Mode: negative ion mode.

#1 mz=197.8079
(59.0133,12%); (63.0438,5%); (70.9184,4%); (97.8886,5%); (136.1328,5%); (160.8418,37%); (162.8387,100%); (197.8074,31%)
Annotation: Likely inorganic or metal-containing ion. Estimated probability 0.80. Retention time: 281 s. Energy setting: 35.

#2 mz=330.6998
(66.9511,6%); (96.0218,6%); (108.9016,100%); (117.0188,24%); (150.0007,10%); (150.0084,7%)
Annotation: Likely inorganic or metal-containing ion. Estimated probability 0.80. Retention time: 282 s. Energy setting: 35.

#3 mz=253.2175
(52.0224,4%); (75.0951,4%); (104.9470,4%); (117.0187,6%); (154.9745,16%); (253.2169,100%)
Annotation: Ion formula probably C16H29O2-. Retention time: 283 s. Energy setting: 35.

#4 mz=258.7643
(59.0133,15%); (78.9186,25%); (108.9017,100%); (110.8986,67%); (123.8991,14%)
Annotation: Likely inorganic or metal-containing ion. Estimated probability 0.80. The spectrum may be mixed. Retention time: 283 s. Energy setting: 35.

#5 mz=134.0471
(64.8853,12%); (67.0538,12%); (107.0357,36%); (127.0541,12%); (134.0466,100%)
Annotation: The ion is C5H4N5-. A better scan would help confirm this. Estimated probability 0.98. Retention time: 283 s. Energy setting: 35.
Annotated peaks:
- 107.0357 C4H3N4-
- 134.0466 C5H4N5- (precursor)

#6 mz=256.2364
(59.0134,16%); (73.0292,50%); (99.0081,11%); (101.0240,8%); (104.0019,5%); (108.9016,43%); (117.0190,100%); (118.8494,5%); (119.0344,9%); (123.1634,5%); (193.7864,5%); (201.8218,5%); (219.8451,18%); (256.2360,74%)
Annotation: The ion is C16H31O2-. What was isolated is the M+1 isotope of that ion. The spectrum may be mixed. Retention time: 283 s. Energy setting: 35.

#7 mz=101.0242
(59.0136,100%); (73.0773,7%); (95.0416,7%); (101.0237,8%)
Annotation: The ion is C4H5O3-. A better scan would help confirm this. Estimated probability 0.97. The spectrum may be mixed. Retention time: 283 s. Energy setting: 35.
Annotated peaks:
- 59.0136 C2H3O2-
- 101.0237 C4H5O3- (precursor)

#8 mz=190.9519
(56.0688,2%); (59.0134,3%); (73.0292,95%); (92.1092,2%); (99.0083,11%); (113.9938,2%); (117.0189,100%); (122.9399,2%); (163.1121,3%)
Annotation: No formula scored well. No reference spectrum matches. Retention time: 283 s. Energy setting: 35.

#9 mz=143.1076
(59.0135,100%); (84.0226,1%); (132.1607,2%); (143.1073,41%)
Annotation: Ion C8H15O2-, likely [M-H]- of C8H16O2; structure open. Estimated probability 0.75. Retention time: 284 s. Energy setting: 35.
Possible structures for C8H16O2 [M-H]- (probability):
- Hexyl acetate, CCCCCCOC(C)=O (25%)
- none of these (75%)
Annotated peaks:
- 59.0135 C2H3O2-
- 143.1073 C8H15O2- (precursor)

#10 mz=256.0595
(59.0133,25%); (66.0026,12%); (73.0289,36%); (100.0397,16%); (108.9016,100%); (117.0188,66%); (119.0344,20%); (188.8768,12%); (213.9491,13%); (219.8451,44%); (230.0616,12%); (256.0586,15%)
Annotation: The ion is C8H15ClNO6-. A better scan would help confirm this. Retention time: 284 s. Energy setting: 35.

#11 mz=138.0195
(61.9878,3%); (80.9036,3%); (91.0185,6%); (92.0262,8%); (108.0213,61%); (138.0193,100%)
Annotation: Ion C6H4NO3-, likely [M-H]- of C6H5NO3; structure open. Retention time: 284 s. Energy setting: 35.

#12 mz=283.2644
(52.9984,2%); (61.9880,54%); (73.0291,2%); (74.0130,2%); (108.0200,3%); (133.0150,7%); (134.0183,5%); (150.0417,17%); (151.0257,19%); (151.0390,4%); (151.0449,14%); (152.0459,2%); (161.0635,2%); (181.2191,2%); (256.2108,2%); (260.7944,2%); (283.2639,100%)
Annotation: The ion is C18H35O2-. Some main peaks are unassigned, so the spectrum may be mixed. Retention time: 284 s. Energy setting: 35.

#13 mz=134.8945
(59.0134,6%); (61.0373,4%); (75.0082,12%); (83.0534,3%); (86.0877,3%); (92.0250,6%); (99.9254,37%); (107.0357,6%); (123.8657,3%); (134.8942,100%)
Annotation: No formula scored well. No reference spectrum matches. Retention time: 284 s. Energy setting: 35.

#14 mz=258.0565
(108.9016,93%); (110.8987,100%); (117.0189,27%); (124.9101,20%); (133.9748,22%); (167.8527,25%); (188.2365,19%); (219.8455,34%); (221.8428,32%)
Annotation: Likely inorganic or metal-containing ion. Estimated probability 0.80. Retention time: 284 s. Energy setting: 35.

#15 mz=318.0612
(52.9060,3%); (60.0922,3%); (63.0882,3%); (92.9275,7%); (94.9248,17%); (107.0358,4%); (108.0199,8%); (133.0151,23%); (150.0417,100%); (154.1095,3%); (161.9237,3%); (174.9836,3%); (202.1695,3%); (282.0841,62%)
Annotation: [M+Cl]- of C10H13N5O5, probably Guanosine, Nc1nc2c(ncn2C2OC(CO)C(O)C2O)c(=O)[nH]1. Likely class: Purine nucleosides. Estimated probability 0.86. Retention time: 285 s. Energy setting: 35.
Possible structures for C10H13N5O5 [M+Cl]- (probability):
- Guanosine, Nc1nc2c(ncn2C2OC(CO)C(O)C2O)c(=O)[nH]1 (86%)
- none of these (14%)
Annotated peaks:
- 108.0199 C4H2N3O-
- 150.0417 C5H4N5O- from *n1cnc2c(=O)[nH]c(N)nc21
- 282.0841 C10H12N5O5-

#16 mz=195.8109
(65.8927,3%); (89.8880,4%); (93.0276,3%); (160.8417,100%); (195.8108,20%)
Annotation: Likely inorganic or metal-containing ion. Estimated probability 0.65. Retention time: 285 s. Energy setting: 35.

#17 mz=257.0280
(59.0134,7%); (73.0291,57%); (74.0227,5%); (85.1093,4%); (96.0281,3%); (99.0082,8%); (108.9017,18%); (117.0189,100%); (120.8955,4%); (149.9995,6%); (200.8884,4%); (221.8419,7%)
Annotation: No formula scored well. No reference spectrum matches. Retention time: 285 s. Energy setting: 35.

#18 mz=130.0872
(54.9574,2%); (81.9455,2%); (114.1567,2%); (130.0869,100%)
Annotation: The ion is C6H12NO2-. A better scan would help confirm this. Retention time: 286 s. Energy setting: 35.

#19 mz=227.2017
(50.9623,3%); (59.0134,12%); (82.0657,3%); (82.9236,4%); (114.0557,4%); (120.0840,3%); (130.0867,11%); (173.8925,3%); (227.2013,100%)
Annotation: Ion formula probably C14H27O2-. Retention time: 286 s. Energy setting: 35.

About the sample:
Sample origin: Vibrio cholerae
Acquired on: Thermo Fusion Orbitrap
Material: bacterial cells
Strain: N16961 background
Method: hilic neg
This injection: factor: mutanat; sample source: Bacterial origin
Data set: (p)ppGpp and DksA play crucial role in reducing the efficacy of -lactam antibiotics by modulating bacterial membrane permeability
